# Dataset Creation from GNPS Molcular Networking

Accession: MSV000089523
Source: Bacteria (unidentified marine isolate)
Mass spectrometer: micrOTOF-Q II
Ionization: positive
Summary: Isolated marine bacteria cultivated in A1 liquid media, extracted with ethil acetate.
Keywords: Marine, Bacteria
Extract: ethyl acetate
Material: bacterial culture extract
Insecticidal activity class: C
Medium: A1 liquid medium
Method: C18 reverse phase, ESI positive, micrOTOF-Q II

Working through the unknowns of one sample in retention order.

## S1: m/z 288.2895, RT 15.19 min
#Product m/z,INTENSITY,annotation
91.0484,1,
106.0841,14,C4H12NO2+
107.0859,2,
288.2888,100,precursor
Annotation: The ion is C17H38NO2+. (p = 0.95).
Candidates for C17H34O2 [M+NH4]+, with the chance of each: Methyl hexadecanoate, CCCCCCCCCCCCCCCC(=O)OC 0.30 | FA 17:0, CCCCCCCCCCCCCCCCC(=O)O 0.05 | not listed 0.65

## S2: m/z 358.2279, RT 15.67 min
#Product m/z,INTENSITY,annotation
270.1231,1,
299.1500,1,
300.1668,1,
313.1634,1,
314.1683,2,
315.1854,2,C22H23N2+ (loss of C2H5N)
326.1691,3,
327.1677,3,
340.1072,1,
342.1954,47,C23H24N3+ (loss of CH4)
343.2015,17,
344.2006,2,
346.1571,1,
358.2270,100,precursor
Annotation: Tentatively CNc1ccc(C(=C2C=CC(=[N+](C)C)C=C2)c2ccc(N(C)C)cc2)cc1 (C24H28N3, [M]+). (p = 0.56).
Candidates for C24H28N3 [M]+, with the chance of each: CNc1ccc(C(=C2C=CC(=[N+](C)C)C=C2)c2ccc(N(C)C)cc2)cc1 0.56 | not listed 0.44

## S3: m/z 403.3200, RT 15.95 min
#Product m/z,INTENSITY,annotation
91.0503,8,
105.0665,12,
109.0944,7,
117.0659,5,
119.0806,7,
281.2292,6,
323.2673,7,
349.2900,6,C26H37+ (loss of 3 H2O)
350.2817,9,
367.2971,23,C26H39O+ (loss of 2 H2O)
368.3127,6,
385.3073,100,C26H41O2+ (loss of H2O)
386.3074,22,
387.3235,6,
Annotation: Tentative composition C26H43O3+. (p = 0.60)

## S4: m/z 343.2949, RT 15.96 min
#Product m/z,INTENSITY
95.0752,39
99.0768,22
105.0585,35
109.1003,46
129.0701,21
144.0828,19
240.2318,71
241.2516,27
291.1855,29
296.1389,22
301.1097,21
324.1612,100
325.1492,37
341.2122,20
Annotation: Tentative composition C19H39N2O3+. A better scan would help confirm this. Some main peaks are unassigned, so the spectrum may be mixed.

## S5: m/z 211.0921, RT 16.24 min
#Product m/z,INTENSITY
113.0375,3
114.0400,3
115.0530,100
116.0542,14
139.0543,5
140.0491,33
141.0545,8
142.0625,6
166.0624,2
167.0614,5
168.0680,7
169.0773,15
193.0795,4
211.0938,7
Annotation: Ranked ion formulas (unconfirmed): C10H15N2OS+ (53% of fragment height). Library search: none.

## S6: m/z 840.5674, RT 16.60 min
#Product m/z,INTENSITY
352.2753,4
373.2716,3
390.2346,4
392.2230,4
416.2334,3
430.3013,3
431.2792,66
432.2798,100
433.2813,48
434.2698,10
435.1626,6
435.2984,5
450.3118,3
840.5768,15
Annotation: The ion is C48H80NaO10+. The selected precursor is its M+1 isotope peak. (p = 0.91)

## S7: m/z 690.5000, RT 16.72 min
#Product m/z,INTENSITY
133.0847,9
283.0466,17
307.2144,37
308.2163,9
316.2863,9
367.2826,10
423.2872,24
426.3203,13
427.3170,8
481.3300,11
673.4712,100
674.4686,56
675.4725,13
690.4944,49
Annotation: Mass differences fit NH3 to 673.4712. Ranked ion formulas (unconfirmed): C39H68N3O7+ (96% of fragment height). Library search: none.

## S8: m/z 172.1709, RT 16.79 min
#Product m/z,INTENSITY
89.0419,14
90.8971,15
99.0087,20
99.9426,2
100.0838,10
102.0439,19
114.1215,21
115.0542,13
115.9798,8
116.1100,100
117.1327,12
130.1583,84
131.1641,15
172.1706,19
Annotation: The ion is C10H22NO+. A better scan would help confirm this. Some main peaks are unassigned, so the spectrum may be mixed.

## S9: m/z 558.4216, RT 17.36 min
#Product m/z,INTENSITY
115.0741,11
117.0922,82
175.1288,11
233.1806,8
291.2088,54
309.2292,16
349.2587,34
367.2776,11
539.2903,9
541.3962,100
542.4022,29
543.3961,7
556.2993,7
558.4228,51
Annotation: Mass differences fit NH3 to 541.3962. By mass alone: 117.0922 C6H13O2+. Ranked ion formulas (unconfirmed): C33H56N3O4+ (86% of fragment height). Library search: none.

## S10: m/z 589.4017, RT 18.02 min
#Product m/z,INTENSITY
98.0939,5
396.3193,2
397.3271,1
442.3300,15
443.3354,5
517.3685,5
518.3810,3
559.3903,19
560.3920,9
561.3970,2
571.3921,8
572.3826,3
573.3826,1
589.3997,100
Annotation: Mass differences fit H2O to 571.3921, CH2O to 559.3903. Ranked ion formulas (unconfirmed): C37H53N2O4+ (81% of fragment height). If right, neutral C37H52N2O4, [M+H]+. Under C37H53N2O4+: fragments: 571.3921 C37H51N2O3+, 559.3903 C36H51N2O3+, 517.3685 C35H49O3+, 442.3300 C28H44NO3+, 397.3271 C24H45O4+. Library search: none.

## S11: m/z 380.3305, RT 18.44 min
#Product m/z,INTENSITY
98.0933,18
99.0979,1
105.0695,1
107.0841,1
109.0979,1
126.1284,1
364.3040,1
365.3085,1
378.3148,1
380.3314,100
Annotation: The ion is C27H42N+. A better scan would help confirm this.

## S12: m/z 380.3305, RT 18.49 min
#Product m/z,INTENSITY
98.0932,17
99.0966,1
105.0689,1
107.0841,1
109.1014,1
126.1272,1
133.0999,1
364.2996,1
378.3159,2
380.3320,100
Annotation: The ion is C27H42N+.

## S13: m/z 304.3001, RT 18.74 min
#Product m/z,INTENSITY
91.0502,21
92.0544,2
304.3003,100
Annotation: Tentative composition C21H38N+. A better scan would help confirm this.

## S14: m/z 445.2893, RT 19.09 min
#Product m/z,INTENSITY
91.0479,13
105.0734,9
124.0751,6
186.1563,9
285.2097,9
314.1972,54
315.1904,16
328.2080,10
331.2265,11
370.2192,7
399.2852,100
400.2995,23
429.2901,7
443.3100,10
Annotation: Mass differences fit CH2O2 to 399.2852. Ranked ion formulas (unconfirmed): C22H41N2O7+ (70% of fragment height). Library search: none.

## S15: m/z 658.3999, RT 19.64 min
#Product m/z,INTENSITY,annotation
95.0811,4,
97.0246,3,
105.0692,2,
109.1024,4,
127.0377,2,
299.2572,69,C18H35O3+
300.2608,15,
317.2678,100,C18H37O4+
318.2715,23,
319.2703,3,
639.3693,2,
656.3990,3,
Annotation: Tentative composition C30H60NO14+.

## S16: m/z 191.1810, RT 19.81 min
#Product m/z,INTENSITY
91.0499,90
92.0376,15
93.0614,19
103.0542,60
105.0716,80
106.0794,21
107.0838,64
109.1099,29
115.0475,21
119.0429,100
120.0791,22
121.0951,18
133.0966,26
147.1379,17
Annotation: No confident formula. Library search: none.

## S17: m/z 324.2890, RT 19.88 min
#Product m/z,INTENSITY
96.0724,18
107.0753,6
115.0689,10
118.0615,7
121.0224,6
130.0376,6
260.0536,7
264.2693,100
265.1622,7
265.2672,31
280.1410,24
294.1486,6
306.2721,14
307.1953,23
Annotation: Tentatively the lipid Cer 20:1;O2 (C20H39NO3, [M+H-H2O]+).

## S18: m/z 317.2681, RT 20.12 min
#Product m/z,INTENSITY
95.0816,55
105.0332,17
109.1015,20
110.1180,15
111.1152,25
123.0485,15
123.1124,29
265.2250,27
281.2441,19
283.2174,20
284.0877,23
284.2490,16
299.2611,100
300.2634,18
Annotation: Tentative composition C18H37O4+. Possibly formed in the source. Some main peaks are unassigned, so the spectrum may be mixed.

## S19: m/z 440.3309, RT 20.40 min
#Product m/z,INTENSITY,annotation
91.0503,2,
105.0667,9,
107.0901,3,
119.0824,3,
131.0857,2,
145.0987,2,
319.2383,3,
337.2539,6,C24H33O+
338.2560,3,
369.2772,100,C25H37O2+ (loss of H9NO3)
370.2808,22,
371.2902,4,
387.2867,43,C25H39O3+ (loss of 2 H2O + NH3)
388.2874,11,
Annotation: Likely Cholic Acid, Methyl Ester, COC(=O)CCC(C)C1CCC2C3C(O)CC4CC(O)CCC4(C)C3CC(O)C12C or a close isomer (C25H42O5, [M+NH4]+). (p = 0.74).
Candidates for C25H42O5 [M+NH4]+, with the chance of each: Homocholic acid, CC(CCCC(=O)O)C1CCC2C3C(O)CC4CC(O)CCC4(C)C3CC(O)C12C 0.07 | 7-Methyl-cholic acid, CC(CCC(=O)O)C1CCC2C3C(CC(O)C12C)C1(C)CCC(O)CC1CC3(C)O 0.06 | Cholic Acid, Methyl Ester, COC(=O)CCC(C)C1CCC2C3C(O)CC4CC(O)CCC4(C)C3CC(O)C12C 0.06 | COC(=O)CCC(C)C1CC(O)C2C3C(O)CC4CC(O)CCC4(C)C3CCC12C 0.04 | not listed 0.77

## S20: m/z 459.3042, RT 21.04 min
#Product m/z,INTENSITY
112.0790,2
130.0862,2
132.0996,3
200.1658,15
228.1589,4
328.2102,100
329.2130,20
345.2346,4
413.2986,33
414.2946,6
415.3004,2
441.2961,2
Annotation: Mass differences fit CH2O2 to 413.2986. Ranked ion formulas (unconfirmed): C23H43N2O7+ (89% of fragment height). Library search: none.

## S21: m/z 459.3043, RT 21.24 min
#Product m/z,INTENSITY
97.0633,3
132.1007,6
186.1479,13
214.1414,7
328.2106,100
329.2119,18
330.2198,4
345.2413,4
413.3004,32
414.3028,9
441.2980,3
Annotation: Mass differences fit CH2O2 to 413.3004. Ranked ion formulas (unconfirmed): C23H43N2O7+ (93% of fragment height). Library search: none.

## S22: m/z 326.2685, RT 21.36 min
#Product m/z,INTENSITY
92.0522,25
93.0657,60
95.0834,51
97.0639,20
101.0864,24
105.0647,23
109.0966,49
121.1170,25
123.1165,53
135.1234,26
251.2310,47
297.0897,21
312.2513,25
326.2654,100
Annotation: Tentative composition C19H36NO3+. Another ion of the same compound would help confirm this. Some main peaks are unassigned, so the spectrum may be mixed.

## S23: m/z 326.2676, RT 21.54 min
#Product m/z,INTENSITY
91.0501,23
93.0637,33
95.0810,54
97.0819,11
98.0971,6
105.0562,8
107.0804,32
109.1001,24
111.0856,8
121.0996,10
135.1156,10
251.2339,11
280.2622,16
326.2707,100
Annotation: Mass differences fit CH2O2 to 280.2622, C2H5NO2 to 251.2339. By mass alone: 98.0971 C6H12N+. No confident formula. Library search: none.

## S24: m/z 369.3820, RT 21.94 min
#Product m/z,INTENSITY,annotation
324.3232,44,C21H42NO+ (loss of C2H7N)
325.3294,12,
326.3271,1,
352.3206,1,
367.2596,1,
369.3824,100,precursor
Annotation: Likely Stearamidopropyl dimethylamine, CCCCCCCCCCCCCCCCCC(=O)NCCCN(C)C or a close isomer (C23H48N2O, [M+H]+). (p = 0.80).
Candidates for C23H48N2O [M+H]+, with the chance of each: Stearamidopropyl dimethylamine, CCCCCCCCCCCCCCCCCC(=O)NCCCN(C)C 0.80 | not listed 0.20

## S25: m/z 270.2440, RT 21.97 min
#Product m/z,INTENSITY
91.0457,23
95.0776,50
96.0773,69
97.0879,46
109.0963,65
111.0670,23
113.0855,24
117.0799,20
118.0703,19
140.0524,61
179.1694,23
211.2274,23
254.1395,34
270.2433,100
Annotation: Tentative composition C16H32NO2+. A better scan would help confirm this. Some main peaks are unassigned, so the spectrum may be mixed.

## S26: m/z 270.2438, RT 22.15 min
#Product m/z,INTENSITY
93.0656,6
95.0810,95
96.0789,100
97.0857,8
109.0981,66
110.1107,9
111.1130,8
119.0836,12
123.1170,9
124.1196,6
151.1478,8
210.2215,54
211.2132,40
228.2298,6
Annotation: Mass differences fit C2H4O2 to 210.2215. By mass alone: 123.1170 C9H15+. No confident formula. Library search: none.

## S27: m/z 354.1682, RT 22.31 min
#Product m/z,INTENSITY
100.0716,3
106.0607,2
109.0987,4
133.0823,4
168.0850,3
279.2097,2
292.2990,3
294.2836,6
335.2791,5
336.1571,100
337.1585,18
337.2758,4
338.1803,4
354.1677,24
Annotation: Mass differences fit H2O to 336.1571. Ranked ion formulas (unconfirmed): C16H24N3O6+ (56% of fragment height). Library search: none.

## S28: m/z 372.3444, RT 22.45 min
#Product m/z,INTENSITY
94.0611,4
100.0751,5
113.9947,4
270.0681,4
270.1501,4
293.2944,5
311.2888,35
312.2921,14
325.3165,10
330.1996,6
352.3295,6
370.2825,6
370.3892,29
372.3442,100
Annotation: No confident formula. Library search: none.

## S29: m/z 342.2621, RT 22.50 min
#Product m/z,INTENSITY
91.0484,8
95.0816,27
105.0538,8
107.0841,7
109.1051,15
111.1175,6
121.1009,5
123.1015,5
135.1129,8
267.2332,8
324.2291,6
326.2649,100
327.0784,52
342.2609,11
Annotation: By mass alone: 111.1175 C8H15+, 105.0538 C4H9O3+. No confident formula. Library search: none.
